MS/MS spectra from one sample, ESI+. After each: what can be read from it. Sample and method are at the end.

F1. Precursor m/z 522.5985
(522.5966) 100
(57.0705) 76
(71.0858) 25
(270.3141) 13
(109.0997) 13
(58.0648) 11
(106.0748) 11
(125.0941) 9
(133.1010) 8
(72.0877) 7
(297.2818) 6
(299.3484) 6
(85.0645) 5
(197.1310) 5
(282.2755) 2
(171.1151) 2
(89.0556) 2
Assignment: Tentatively N,N-Didodecyl-1-dodecanamine, CCCCCCCCCCCCN(CCCCCCCCCCCC)CCCCCCCCCCCC or a related isomer (C36H75N, [M+H]+). Likely class: Organonitrogen compounds. Elutes at 762 s.
Assigned peaks: 57.0705 = C4H9+; 58.0648 = C3H8N+; 71.0858 = C5H11+; 522.5966 = C36H76N+ (precursor)
Candidates for C36H75N [M+H]+, with the chance of each: N,N-Didodecyl-1-dodecanamine, CCCCCCCCCCCCN(CCCCCCCCCCCC)CCCCCCCCCCCC, p=56%; something else, p=44%

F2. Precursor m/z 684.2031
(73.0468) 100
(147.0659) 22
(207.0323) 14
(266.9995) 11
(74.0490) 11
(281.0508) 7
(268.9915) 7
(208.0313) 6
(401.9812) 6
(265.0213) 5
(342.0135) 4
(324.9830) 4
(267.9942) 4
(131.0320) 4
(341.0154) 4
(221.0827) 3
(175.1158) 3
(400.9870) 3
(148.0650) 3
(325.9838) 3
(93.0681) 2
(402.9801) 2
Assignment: Reads as siloxane background ion. Elutes at 763 s.

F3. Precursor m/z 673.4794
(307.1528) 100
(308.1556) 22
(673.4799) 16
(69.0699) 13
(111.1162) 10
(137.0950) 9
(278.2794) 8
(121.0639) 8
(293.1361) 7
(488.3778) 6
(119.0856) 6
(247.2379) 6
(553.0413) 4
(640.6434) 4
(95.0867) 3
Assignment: Tentatively the lipid PA 34:2 (C37H69O8P, [M+H]+). This scan alone may not settle the call. Elutes at 765 s.
Assigned peaks: 69.0699 = C5H9+; 111.1162 = C8H15+; 119.0856 = C9H11+; 121.0639 = C8H9O+; 307.1528 = C17H23O5+; 673.4799 = C37H70O8P+ (precursor)

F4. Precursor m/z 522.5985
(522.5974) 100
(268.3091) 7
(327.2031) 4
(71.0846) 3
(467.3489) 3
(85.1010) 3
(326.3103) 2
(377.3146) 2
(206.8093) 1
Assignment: Tentative composition C36H76N+. Elutes at 766 s.

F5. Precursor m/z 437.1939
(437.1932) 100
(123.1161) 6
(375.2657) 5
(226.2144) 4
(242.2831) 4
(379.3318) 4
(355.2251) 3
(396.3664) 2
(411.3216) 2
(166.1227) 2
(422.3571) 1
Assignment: Ion formula C24H30NaO6+; adduct and structure open. This scan alone may not settle the call. Elutes at 766 s.

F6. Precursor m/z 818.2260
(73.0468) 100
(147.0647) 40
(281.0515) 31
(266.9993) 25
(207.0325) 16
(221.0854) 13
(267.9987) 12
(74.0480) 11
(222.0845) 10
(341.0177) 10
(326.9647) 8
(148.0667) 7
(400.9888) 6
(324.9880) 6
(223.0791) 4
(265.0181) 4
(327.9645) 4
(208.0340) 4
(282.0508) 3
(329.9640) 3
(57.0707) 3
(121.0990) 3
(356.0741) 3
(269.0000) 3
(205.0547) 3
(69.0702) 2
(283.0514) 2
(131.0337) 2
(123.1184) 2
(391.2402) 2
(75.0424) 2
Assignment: Reads as siloxane background ion. Elutes at 766 s.

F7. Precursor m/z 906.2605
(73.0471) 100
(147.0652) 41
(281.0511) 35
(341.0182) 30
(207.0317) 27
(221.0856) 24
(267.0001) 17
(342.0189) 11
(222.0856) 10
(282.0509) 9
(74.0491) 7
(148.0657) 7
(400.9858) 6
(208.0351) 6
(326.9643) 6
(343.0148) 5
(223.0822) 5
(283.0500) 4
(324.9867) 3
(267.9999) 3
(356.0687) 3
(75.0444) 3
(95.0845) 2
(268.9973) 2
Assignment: Reads as siloxane background ion. Elutes at 769 s.

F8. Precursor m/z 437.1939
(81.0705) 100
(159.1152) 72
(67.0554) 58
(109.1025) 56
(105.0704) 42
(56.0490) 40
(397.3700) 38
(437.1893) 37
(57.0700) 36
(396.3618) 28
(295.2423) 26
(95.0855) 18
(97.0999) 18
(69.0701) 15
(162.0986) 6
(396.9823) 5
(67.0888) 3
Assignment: C24H30NaO6+; most likely C24H30O6 as [M+Na]+. No structure assigned. Elutes at 770 s.
Assigned peaks: 57.0700 = C4H9+; 69.0701 = C5H9+; 81.0705 = C6H9+; 95.0855 = C7H11+; 105.0704 = C8H9+; 437.1893 = C24H30NaO6+ (precursor)
Candidates for C24H30O6 [M+Na]+, with the chance of each: Eplerenone, COC(=O)C1CC2=CC(=O)CCC2(C)C23OC2CC2(C)C(CCC24CCC(=O)O4)C13, p=43%; something else, p=57%

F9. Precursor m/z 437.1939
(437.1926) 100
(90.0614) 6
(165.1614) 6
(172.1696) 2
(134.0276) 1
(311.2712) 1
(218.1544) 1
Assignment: Ion formula C24H30NaO6+; adduct and structure open. This scan alone may not settle the call. Elutes at 771 s.

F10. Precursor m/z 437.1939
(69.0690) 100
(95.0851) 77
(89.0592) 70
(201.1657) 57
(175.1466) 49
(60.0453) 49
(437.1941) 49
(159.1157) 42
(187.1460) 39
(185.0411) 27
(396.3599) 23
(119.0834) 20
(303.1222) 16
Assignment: Tentative composition C24H30NaO6+. Elutes at 771 s.
Assigned peaks: 69.0690 = C5H9+; 95.0851 = C7H11+; 185.0411 = C6H10NaO5+; 303.1222 = C17H19O5+ loss of C7H11NaO; 437.1941 = C24H30NaO6+ (precursor)

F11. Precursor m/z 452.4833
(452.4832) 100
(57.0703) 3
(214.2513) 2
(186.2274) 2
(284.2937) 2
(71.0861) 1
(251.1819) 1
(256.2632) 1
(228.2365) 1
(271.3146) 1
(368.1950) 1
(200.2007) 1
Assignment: Tentatively N-tetradecylhexadecanamide, CCCCCCCCCCCCCCCC(=O)NCCCCCCCCCCCCCC or a related isomer (C30H61NO, [M+H]+). Elutes at 775 s.

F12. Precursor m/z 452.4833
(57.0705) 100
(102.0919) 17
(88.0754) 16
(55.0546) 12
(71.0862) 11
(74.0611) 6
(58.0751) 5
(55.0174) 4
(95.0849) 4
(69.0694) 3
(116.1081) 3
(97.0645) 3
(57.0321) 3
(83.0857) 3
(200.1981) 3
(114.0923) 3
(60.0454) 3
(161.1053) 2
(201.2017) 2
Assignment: Tentatively triacontanamide, CCCCCCCCCCCCCCCCCCCCCCCCCCCCCC(N)=O or a related isomer (C30H61NO, [M+H]+). Likely class: Fatty Acyls. Elutes at 779 s.
Assigned peaks: 55.0174 = C3H3O+; 55.0546 = C4H7+; 57.0705 = C4H9+; 71.0862 = C5H11+; 88.0754 = C4H10NO+; 102.0919 = C5H12NO+
Candidates for C30H61NO [M+H]+, with the chance of each: triacontanamide, CCCCCCCCCCCCCCCCCCCCCCCCCCCCCC(N)=O, p=51%; something else, p=49%

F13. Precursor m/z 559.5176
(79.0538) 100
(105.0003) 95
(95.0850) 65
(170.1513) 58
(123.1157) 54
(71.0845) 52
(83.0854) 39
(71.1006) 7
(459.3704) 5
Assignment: C34H68N2NaO2+; most likely C34H68N2O2 as [M+Na]+. No structure assigned. Another ion of the same compound would help confirm this. Elutes at 781 s.
Assigned peaks: 71.0845 = C5H11+; 79.0538 = C6H7+; 83.0854 = C6H11+; 95.0850 = C7H11+

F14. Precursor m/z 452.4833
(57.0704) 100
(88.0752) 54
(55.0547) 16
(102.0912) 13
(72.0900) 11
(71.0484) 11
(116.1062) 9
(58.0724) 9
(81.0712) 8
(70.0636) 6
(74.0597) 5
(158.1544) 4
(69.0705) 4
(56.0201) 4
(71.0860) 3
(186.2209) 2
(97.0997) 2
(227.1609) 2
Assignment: Tentatively triacontanamide, CCCCCCCCCCCCCCCCCCCCCCCCCCCCCC(N)=O or a related isomer (C30H61NO, [M+H]+). Likely class: Fatty Acyls. Elutes at 782 s.
Assigned peaks: 55.0547 = C4H7+; 57.0704 = C4H9+; 71.0484 = C4H7O+; 74.0597 = C3H8NO+; 88.0752 = C4H10NO+; 102.0912 = C5H12NO+; 116.1062 = C6H14NO+; 158.1544 = C9H20NO+
Candidates for C30H61NO [M+H]+, with the chance of each: triacontanamide, CCCCCCCCCCCCCCCCCCCCCCCCCCCCCC(N)=O, p=51%; something else, p=49%

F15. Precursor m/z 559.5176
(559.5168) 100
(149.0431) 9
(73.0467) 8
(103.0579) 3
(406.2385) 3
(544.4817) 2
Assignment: Tentative composition C34H68N2NaO2+. Another ion of the same compound would help confirm this. Elutes at 782 s.

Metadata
Sample origin: Tunicata
Instrument: 6545 Q-TOF LC/MS
Preparation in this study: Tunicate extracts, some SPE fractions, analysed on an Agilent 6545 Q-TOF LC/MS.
Material: tunicate
Method: Agilent 6545 Q-TOF LC/MS
Title: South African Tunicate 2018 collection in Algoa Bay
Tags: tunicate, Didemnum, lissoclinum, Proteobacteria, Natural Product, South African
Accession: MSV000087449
